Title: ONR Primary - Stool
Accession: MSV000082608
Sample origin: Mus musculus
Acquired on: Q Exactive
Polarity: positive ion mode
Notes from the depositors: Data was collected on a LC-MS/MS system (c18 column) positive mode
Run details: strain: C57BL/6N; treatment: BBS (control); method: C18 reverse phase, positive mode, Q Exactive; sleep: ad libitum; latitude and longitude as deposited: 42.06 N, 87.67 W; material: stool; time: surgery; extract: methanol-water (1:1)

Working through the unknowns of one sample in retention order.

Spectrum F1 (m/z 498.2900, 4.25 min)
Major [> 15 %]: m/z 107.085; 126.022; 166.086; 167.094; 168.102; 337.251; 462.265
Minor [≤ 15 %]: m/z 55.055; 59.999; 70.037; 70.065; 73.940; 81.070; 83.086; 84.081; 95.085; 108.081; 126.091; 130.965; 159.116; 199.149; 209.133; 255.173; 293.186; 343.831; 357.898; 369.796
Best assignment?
Fragments with one fitting formula: 159.116 C12H15+, 126.091 C7H12NO+, 108.081 C7H10N+, 107.085 C8H11+, 95.085 C7H11+, 84.081 C5H10N+, 83.086 C6H11+, 81.070 C6H9+, 70.065 C4H8N+. No confident formula. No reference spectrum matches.

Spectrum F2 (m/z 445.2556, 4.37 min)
Major [> 15 %]: m/z 271.206 [C19H27O+]; 445.256 [C24H38NaO6+ (precursor)]
Minor [≤ 15 %]: m/z 53.041; 81.070 [C6H9+]; 93.070 [C7H9+]; 105.069 [C8H9+]; 107.085 [C8H11+]; 109.064 [C7H9O+]; 109.101 [C8H13+]; 119.085 [C9H11+]; 121.101 [C9H13+]; 123.117 [C9H15+]; 125.059 [C7H9O2+]; 133.101 [C10H13+]; 147.117 [C11H15+]; 159.117 [C12H15+]; 171.116; 173.133 [C13H17+]; 185.132 [C14H17+]; 213.163 [C16H21+]; 217.160; 253.195 [C19H25+]; 269.191 [C19H25O+]; 427.242
Best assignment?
Best ion formula, uncertain: C24H38NaO6+. This scan alone may not settle the call.

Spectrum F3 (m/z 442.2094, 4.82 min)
Major [> 15 %]: m/z 95.086 [C7H11+]; 188.068 [C9H11NNaO2+]; 202.084 [C10H13NNaO2+]; 313.152 [C16H22N2NaO3+]; 317.126 [C18H18N2NaO2+]; 325.152 [C17H22N2NaO3+]; 442.209 [C25H29N3NaO3+ (precursor)]
Minor [≤ 15 %]: m/z 69.070 [C5H9+]; 81.070 [C6H9+]; 93.070 [C7H9+]; 105.070 [C8H9+]; 107.086 [C8H11+]; 109.101 [C8H13+]; 119.085 [C9H11+]; 121.101 [C9H13+]; 123.117 [C9H15+]; 130.065 [C9H8N+]; 133.101 [C10H13+]; 145.101 [C11H13+]; 146.057 [C7H9NNaO+]; 147.117 [C11H15+]; 149.096 [C10H13O+]; 149.132 [C11H17+]; 159.116 [C12H15+]; 161.132 [C12H17+]; 163.148 [C12H19+]; 173.132 [C13H17+]; 175.148 [C13H19+]; 177.054 [C10H9O3+]; 183.117 [C14H15+]; 187.148 [C14H19+]; 189.129; 260.975; 269.190 [C19H25O+]; 394.251; 429.670
Identity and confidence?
C25H29N3NaO3+; most likely C25H29N3O3 as [M+Na]+. No structure assigned.

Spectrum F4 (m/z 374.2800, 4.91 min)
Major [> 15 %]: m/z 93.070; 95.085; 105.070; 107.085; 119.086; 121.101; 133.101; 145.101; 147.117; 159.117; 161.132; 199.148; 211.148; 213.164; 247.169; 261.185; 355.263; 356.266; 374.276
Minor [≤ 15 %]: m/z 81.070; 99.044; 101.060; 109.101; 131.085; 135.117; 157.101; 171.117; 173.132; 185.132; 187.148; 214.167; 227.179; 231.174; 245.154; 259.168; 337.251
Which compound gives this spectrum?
Fragments with one fitting formula: 173.132 C13H17+, 171.117 C13H15+, 161.132 C12H17+, 159.117 C12H15+, 157.101 C12H13+, 147.117 C11H15+, 145.101 C11H13+, 135.117 C10H15+, 133.101 C10H13+, 131.085 C10H11+, 121.101 C9H13+, 119.086 C9H11+, 109.101 C8H13+, 107.085 C8H11+, 105.070 C8H9+, 101.060 C5H9O2+, 99.044 C5H7O2+, 95.085 C7H11+, 93.070 C7H9+, 81.070 C6H9+. No confident formula. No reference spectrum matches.

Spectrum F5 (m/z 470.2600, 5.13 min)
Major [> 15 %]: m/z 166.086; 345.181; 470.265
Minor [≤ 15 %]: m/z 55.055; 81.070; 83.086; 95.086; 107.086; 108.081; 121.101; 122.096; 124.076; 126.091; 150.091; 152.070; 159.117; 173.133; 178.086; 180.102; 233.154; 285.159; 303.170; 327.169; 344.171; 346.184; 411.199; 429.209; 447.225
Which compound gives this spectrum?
Fragments with one fitting formula: 152.070 C8H10NO2+, 126.091 C7H12NO+, 122.096 C8H12N+, 83.086 C6H11+, 55.055 C4H7+. No confident formula. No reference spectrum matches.

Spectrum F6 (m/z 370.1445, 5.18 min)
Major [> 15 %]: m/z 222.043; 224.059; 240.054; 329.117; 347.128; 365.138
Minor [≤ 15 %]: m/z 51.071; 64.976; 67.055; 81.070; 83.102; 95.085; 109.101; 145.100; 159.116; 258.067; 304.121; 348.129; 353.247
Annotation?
Fragments with one fitting formula: 109.101 C8H13+, 95.085 C7H11+. No confident formula. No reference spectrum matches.

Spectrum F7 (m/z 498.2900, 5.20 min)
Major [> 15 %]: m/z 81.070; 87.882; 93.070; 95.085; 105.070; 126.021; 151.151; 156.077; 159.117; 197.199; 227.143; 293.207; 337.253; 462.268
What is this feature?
Mass differences fit 2 H2O to 462.268. Fragments with one fitting formula: 159.117 C12H15+, 156.077 C6H10N3O2+, 105.070 C8H9+, 95.085 C7H11+, 93.070 C7H9+, 81.070 C6H9+. No confident formula. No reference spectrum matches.

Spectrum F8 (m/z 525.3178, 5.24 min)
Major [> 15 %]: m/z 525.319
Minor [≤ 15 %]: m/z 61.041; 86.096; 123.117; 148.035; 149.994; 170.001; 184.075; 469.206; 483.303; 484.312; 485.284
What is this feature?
Fragments with one fitting formula: 123.117 C9H15+, 86.096 C5H12N+. No confident formula. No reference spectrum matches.

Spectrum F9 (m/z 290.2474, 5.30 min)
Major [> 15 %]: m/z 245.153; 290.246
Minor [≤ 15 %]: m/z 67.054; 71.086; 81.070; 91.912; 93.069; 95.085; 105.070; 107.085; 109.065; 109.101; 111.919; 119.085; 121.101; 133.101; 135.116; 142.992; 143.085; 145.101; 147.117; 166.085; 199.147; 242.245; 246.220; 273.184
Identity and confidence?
Best ion formula, uncertain: C19H32NO+.

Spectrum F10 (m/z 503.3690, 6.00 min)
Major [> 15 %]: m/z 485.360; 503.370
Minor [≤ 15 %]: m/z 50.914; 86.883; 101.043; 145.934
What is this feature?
Mass differences fit H2O to 485.360. Tentative formulas, best first: C26H51N2O7+, score 0.72. The first would be C26H50N2O7 as [M+H]+. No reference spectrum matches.

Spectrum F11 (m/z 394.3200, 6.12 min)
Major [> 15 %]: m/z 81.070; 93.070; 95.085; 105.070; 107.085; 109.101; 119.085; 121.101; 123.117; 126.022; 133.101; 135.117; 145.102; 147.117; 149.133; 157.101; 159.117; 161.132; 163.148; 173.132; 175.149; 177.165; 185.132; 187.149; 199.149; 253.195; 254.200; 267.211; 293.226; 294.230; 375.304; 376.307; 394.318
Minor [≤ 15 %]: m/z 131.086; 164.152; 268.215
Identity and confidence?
Fragments with one fitting formula: 173.132 C13H17+, 163.148 C12H19+, 161.132 C12H17+, 159.117 C12H15+, 157.101 C12H13+, 149.133 C11H17+, 147.117 C11H15+, 145.102 C11H13+, 135.117 C10H15+, 133.101 C10H13+, 131.086 C10H11+, 123.117 C9H15+, 121.101 C9H13+, 119.085 C9H11+, 109.101 C8H13+, 107.085 C8H11+, 105.070 C8H9+, 95.085 C7H11+, 93.070 C7H9+, 81.070 C6H9+. No confident formula. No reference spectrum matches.

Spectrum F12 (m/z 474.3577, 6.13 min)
Major [> 15 %]: m/z 95.085 [C7H11+]; 105.070 [C8H9+]; 107.085 [C8H11+]; 109.101 [C8H13+]; 119.086 [C9H11+]; 121.101 [C9H13+]; 133.101 [C10H13+]; 147.117 [C11H15+]; 149.132 [C11H17+]; 159.117 [C12H15+]; 161.132 [C12H17+]; 173.132 [C13H17+]; 175.148 [C13H19+]; 176.151; 177.164 [C13H21+]; 187.148 [C14H19+]; 189.163 [C14H21+]; 191.143 [C13H19O+]; 193.159 [C13H21O+]; 194.162; 405.160; 409.311 [C28H41O2+]; 410.313
Minor [≤ 15 %]: m/z 69.070 [C5H9+]; 81.070 [C6H9+]; 111.080 [C7H11O+]; 135.116 [C10H15+]; 145.101 [C11H13+]; 149.096 [C10H13O+]; 150.135; 178.167; 207.175 [C14H23O+]; 215.179 [C16H23+]; 233.155; 381.316 [C27H41O+]; 392.302
What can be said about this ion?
Best ion formula, uncertain: C29H48NO4+. Another ion of the same compound would help confirm this.

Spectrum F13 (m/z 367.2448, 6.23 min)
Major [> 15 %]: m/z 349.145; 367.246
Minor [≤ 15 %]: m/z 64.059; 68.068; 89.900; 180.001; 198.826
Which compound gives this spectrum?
Best ion formula, uncertain: C19H36NaO5+. Another ion of the same compound would help confirm this.

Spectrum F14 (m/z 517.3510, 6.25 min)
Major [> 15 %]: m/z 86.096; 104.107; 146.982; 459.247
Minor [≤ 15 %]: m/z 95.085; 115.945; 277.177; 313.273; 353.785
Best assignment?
Fragments with one fitting formula: 104.107 C5H14NO+, 86.096 C5H12N+. Commonly read as 104.107 (choline), 86.096 (leucine or isoleucine immonium), though other structures fit. No confident formula. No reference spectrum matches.

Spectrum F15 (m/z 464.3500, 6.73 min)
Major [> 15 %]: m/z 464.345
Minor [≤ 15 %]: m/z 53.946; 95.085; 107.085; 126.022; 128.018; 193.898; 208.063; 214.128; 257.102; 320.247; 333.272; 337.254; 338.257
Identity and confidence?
Fragments with one fitting formula: 107.085 C8H11+, 95.085 C7H11+. No confident formula. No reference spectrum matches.

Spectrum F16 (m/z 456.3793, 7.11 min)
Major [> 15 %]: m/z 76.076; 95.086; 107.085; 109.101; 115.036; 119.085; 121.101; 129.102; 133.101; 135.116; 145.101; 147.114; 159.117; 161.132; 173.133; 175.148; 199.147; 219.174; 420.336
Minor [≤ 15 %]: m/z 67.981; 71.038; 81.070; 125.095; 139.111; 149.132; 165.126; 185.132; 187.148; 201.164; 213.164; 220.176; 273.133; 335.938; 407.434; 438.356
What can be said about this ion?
Fragments with one fitting formula: 173.133 C13H17+, 161.132 C12H17+, 159.117 C12H15+, 149.132 C11H17+, 145.101 C11H13+, 139.111 C9H15O+, 135.116 C10H15+, 133.101 C10H13+, 129.102 C6H13N2O+, 121.101 C9H13+, 119.085 C9H11+, 109.101 C8H13+, 107.085 C8H11+, 95.086 C7H11+, 81.070 C6H9+, 76.076 C3H10NO+. No confident formula. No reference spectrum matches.
